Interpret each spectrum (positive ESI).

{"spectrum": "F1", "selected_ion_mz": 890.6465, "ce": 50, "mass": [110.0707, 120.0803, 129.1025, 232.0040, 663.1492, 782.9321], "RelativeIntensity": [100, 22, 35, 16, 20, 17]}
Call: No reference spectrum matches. No formula scored well. The spectrum may be mixed. It comes off at 17.1 min.

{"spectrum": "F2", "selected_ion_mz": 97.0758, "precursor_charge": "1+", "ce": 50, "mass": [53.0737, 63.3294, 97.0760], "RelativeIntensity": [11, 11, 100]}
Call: Composition C5H9N2+; not identified further. This scan alone may not settle the call. It comes off at 17.1 min.

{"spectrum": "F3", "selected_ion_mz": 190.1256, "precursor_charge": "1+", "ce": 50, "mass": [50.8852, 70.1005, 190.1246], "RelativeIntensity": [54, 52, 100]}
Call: Composition C9H20NOS+; not identified further. This scan alone may not settle the call. Much of the strong signal is not assigned to this ion. It comes off at 17.1 min.

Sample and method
Mass spectrometer: Thermo Orbitrap Exploris 240
Run type: blank
Data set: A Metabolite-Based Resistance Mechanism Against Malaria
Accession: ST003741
